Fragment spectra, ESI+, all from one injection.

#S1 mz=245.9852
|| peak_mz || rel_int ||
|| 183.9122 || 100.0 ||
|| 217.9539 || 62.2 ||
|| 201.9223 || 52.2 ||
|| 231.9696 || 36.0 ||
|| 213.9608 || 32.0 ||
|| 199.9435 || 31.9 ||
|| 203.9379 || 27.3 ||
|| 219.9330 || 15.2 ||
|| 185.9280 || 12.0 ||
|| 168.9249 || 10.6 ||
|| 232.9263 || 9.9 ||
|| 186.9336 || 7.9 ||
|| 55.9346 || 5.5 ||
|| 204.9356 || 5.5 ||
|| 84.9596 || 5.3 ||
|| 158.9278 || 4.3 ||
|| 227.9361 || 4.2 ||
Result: Reads as inorganic or metal-containing ion. Observed at 303 s.

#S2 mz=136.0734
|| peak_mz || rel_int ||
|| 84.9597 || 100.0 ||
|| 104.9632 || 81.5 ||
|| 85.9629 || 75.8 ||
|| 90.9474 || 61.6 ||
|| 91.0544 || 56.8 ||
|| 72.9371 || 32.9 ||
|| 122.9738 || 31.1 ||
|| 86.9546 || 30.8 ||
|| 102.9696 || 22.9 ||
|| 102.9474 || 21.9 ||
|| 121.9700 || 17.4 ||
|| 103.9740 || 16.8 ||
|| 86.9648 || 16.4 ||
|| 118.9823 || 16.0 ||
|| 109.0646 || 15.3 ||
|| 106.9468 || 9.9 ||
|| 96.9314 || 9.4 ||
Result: Reads as inorganic or metal-containing ion. Observed at 302 s.

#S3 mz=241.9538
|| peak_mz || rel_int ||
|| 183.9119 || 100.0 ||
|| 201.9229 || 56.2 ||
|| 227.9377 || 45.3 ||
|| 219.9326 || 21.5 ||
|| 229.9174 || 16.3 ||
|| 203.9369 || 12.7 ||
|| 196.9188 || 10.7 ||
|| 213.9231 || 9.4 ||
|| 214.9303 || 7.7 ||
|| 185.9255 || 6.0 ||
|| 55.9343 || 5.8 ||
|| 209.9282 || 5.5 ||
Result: Reads as inorganic or metal-containing ion. Observed at 303 s.

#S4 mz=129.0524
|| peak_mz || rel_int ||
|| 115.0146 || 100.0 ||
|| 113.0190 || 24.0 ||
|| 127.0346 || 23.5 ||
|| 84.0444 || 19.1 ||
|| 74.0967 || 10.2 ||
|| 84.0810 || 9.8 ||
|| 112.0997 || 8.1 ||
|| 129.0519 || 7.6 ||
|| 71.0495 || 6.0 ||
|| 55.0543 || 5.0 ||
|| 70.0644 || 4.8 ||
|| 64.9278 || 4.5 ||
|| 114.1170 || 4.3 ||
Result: Reads as magnesium adduct ion (MgC6H10Na+). Observed at 302 s.

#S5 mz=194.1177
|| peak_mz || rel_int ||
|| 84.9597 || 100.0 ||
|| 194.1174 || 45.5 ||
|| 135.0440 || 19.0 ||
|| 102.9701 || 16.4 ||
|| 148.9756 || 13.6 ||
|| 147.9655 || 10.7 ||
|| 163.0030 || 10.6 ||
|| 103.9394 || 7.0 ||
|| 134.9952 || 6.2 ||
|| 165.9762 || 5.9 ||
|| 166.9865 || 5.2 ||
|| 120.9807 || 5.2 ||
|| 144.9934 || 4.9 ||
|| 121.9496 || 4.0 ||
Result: Ion formula probably C11H16NO2+. The call may need more than this one scan. Much of the strong signal is not assigned to this ion. Observed at 301 s.

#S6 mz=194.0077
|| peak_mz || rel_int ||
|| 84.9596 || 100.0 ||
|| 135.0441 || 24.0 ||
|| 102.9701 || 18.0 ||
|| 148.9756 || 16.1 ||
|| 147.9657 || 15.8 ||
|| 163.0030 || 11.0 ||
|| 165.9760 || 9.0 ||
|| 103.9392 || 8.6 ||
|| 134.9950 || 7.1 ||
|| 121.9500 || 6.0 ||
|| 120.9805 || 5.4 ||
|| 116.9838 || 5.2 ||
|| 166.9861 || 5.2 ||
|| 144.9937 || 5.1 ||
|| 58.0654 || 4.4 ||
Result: Reads as inorganic or metal-containing ion. Observed at 301 s.

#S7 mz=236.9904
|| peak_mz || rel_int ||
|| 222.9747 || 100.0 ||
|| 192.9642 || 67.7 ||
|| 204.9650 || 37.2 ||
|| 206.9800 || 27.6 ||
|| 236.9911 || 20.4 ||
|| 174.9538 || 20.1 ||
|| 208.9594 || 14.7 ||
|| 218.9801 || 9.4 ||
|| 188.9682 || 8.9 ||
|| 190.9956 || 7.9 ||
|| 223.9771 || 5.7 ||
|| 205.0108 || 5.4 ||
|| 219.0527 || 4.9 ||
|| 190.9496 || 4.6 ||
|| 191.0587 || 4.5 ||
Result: Reads as inorganic or metal-containing ion. Observed at 299 s.

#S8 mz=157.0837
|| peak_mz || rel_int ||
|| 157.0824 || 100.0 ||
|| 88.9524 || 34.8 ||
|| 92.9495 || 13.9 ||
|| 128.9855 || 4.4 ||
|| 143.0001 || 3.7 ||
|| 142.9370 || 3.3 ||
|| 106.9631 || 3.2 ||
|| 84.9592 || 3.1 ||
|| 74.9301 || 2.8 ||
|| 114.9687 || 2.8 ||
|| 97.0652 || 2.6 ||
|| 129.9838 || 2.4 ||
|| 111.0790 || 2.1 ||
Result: Reads as inorganic or metal-containing ion. This scan alone may not settle the call. Observed at 304 s.

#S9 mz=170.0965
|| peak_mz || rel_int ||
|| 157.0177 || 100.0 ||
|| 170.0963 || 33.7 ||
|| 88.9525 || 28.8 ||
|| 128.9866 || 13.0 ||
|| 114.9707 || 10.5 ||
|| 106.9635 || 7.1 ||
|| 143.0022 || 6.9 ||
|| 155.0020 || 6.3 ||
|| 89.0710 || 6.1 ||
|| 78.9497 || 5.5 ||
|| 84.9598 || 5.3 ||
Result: Ion formula probably C12H12N+. Much of the strong signal is not assigned to this ion. Observed at 300 s.

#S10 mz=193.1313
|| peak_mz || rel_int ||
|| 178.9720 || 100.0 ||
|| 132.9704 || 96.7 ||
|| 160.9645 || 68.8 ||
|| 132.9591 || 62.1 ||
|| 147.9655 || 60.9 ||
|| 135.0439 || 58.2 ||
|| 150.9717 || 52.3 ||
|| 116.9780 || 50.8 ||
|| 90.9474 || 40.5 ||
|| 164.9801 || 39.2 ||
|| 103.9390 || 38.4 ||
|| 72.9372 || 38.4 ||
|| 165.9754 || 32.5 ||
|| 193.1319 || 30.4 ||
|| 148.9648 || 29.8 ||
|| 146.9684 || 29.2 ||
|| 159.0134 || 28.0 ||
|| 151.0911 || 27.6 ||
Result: Reads as inorganic or metal-containing ion. Observed at 300 s.

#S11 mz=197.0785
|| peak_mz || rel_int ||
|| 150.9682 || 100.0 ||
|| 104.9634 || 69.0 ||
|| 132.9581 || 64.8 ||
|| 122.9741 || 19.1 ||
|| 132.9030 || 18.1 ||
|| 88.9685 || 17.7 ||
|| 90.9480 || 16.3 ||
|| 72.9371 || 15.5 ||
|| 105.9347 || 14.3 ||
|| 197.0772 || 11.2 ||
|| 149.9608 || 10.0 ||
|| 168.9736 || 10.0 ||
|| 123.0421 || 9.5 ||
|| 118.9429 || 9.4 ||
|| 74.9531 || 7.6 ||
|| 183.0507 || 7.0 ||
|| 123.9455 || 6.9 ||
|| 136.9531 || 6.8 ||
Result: Reads as inorganic or metal-containing ion. Observed at 301 s.

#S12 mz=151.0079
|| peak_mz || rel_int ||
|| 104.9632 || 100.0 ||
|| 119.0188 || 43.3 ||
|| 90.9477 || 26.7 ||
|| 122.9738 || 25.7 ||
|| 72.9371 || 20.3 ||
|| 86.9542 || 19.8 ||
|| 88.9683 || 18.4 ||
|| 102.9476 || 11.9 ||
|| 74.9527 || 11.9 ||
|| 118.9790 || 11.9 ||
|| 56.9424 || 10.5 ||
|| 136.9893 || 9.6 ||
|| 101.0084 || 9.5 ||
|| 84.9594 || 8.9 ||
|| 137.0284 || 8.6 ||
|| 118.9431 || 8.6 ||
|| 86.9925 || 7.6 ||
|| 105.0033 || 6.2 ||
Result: Reads as inorganic or metal-containing ion. Observed at 301 s.

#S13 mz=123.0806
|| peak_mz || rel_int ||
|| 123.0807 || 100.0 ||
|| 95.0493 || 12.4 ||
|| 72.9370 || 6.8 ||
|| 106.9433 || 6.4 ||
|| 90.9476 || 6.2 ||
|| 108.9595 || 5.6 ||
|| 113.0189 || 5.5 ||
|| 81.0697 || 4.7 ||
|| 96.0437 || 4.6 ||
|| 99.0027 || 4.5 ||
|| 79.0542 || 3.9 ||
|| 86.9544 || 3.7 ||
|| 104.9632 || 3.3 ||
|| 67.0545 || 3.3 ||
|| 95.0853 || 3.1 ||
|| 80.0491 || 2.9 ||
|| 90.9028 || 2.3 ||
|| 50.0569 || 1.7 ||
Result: C8H11O+; most likely C8H10O as [M+H]+. No structure assigned. Observed at 300 s.

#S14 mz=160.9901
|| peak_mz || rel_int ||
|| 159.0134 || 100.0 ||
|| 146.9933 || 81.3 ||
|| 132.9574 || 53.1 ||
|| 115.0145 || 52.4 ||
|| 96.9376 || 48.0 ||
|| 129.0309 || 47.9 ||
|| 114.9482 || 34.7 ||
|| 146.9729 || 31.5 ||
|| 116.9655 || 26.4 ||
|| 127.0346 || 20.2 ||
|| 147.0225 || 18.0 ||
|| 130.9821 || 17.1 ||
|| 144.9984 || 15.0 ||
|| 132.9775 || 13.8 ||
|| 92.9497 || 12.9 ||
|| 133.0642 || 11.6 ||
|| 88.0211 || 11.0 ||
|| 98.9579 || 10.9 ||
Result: Mass differences fit C2H6O to 114.9482. Observed at 300 s.

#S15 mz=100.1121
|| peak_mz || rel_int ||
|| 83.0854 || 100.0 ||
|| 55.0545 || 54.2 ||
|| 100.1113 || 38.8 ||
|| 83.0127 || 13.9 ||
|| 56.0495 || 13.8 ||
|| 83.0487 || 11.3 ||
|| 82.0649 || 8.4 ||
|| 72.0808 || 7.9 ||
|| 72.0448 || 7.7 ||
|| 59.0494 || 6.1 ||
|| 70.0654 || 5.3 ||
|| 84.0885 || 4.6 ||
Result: Tentatively Cyclohexylamine, NC1CCCCC1 (C6H13N, [M+H]+). Observed at 304 s.
Chance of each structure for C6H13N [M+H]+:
  Cyclohexylamine, NC1CCCCC1 (0.62)
  other (0.38)
Peaks:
  55.0545 C4H7+ (C2H7N lost)
  56.0495 C3H6N+ (C3H8 lost)
  70.0654 C4H8N+ (C2H6 lost)
  72.0808 C4H10N+ (C2H4 lost)
  83.0854 C6H11+ (NH3 lost)
  100.1113 C6H14N+ (precursor)

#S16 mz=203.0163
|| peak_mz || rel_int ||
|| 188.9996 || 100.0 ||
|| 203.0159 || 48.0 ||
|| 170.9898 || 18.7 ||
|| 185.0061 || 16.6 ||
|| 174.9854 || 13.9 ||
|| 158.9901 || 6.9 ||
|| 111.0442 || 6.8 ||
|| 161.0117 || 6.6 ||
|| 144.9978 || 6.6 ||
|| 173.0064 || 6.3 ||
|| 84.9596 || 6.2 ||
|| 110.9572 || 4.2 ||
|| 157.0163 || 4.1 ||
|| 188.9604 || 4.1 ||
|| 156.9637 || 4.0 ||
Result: Reads as calcium adduct ion (CaC5H11N2O2S+). Observed at 303 s.

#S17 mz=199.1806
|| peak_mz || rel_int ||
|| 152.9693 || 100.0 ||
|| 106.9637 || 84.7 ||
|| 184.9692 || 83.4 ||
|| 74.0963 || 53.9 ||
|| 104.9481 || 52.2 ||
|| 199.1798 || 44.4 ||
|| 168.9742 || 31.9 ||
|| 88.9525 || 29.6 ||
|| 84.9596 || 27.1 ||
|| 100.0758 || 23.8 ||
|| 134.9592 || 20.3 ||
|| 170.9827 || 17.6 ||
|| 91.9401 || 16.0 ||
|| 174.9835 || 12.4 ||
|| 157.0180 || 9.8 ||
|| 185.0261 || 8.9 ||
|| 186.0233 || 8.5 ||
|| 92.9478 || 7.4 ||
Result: Reads as inorganic or metal-containing ion. Observed at 302 s.

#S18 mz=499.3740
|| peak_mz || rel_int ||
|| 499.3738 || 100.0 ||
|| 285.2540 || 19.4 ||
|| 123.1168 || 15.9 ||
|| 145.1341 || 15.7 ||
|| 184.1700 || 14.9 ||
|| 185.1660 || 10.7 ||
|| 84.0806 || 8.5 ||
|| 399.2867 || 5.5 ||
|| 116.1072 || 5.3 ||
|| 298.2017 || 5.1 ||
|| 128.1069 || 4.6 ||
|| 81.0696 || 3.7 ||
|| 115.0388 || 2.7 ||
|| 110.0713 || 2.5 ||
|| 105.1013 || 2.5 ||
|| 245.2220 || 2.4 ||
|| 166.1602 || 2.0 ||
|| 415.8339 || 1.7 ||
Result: Ion formula probably C27H51N2O6+. Observed at 299 s.
Chance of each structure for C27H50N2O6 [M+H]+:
  CCON1C(C)(C)CC(OC(=O)CCCC(=O)OC2CC(C)(C)N(OCC)C(C)(C)C2)CC1(C)C (0.26)
  CC1(C)CC(OC(=O)CCCCCCCC(=O)OC2CC(C)(C)N(O)C(C)(C)C2)CC(C)(C)N1O (0.05)
  CCCON1C(C)(C)CC(OC(=O)CC(=O)OC2CC(C)(C)N(OCCC)C(C)(C)C2)CC1(C)C (0.05)
  other (0.64)
Peaks:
  81.0696 C6H9+
  84.0806 C5H10N+
  105.1013 C4H13N2O+
  115.0388 C5H7O3+
  116.1072 C6H14NO+
  123.1168 C9H15+
  128.1069 C7H14NO+
  145.1341 C7H17N2O+
  184.1700 C11H22NO+
  245.2220 C13H29N2O2+
  285.2540 C16H33N2O2+
  298.2017 C16H28NO4+
  499.3738 C27H51N2O6+ (precursor)

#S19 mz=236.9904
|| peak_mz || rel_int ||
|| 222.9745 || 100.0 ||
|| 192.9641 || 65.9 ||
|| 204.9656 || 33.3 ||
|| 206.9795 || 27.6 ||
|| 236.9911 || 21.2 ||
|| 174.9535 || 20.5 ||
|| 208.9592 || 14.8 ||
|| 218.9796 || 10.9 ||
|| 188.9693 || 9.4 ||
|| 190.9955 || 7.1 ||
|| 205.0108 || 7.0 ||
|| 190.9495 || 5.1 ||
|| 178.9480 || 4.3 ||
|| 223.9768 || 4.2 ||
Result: Reads as inorganic or metal-containing ion. Observed at 304 s.

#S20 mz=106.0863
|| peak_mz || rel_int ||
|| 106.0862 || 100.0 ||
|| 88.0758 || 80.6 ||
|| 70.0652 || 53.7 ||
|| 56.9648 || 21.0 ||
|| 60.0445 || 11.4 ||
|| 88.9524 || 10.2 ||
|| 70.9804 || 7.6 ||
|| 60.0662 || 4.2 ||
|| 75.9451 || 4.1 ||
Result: Likely Diethanolamine, OCCNCCO (C4H11NO2, [M+H]+). Observed at 300 s.
Chance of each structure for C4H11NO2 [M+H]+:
  Diethanolamine, OCCNCCO (0.89)
  other (0.11)
Peaks:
  60.0445 C2H6NO+ (C2H6O lost)
  70.0652 C4H8N+ (2 H2O lost)
  88.0758 C4H10NO+ (H2O lost)
  106.0862 C4H12NO2+ (precursor)

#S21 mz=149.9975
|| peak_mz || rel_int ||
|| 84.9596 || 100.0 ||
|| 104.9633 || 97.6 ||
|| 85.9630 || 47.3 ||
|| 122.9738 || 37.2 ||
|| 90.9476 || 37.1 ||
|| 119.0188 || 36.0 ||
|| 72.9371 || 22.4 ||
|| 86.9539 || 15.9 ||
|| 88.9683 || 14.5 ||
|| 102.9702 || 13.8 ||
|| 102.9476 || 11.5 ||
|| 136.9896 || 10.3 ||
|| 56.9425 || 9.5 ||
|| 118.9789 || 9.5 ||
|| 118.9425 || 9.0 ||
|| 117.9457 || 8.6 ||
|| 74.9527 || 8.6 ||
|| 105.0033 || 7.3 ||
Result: Reads as inorganic or metal-containing ion. Observed at 303 s.

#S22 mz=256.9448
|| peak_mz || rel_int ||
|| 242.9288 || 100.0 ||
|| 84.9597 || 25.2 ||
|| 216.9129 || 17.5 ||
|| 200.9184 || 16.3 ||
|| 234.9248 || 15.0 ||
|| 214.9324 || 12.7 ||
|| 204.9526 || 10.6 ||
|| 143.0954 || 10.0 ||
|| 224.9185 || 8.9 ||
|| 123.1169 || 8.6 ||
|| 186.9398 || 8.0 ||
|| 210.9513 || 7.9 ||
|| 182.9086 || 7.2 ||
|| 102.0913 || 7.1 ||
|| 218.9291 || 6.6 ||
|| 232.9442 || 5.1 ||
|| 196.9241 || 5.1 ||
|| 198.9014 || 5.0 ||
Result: Reads as inorganic or metal-containing ion. Observed at 301 s.

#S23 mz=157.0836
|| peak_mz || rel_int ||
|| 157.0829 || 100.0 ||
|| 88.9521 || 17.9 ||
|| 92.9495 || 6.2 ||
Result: Reads as inorganic or metal-containing ion. This scan alone may not settle the call. Observed at 299 s.

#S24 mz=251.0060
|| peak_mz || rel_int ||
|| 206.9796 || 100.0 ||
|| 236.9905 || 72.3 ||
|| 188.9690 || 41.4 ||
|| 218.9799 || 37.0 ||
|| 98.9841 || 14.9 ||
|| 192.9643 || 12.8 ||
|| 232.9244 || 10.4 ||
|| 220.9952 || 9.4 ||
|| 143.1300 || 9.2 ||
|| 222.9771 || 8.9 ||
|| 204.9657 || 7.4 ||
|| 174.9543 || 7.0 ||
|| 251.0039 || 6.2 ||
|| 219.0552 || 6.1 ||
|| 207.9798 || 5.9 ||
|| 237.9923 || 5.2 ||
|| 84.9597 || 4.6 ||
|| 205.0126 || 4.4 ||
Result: Reads as inorganic or metal-containing ion. Observed at 301 s.

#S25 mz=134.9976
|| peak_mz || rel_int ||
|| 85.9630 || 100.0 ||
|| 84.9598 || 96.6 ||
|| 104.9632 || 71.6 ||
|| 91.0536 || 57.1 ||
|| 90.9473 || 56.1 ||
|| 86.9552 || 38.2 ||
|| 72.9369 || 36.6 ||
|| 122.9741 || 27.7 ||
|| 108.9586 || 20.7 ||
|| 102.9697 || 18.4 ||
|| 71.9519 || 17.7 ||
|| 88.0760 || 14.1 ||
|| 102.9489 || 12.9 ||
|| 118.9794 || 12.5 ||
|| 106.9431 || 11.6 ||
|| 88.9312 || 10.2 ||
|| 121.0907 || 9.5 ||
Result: Reads as inorganic or metal-containing ion. Observed at 301 s.

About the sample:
Organism listed for the study: Mus musculus
MS platform: Q Exactive HF
Study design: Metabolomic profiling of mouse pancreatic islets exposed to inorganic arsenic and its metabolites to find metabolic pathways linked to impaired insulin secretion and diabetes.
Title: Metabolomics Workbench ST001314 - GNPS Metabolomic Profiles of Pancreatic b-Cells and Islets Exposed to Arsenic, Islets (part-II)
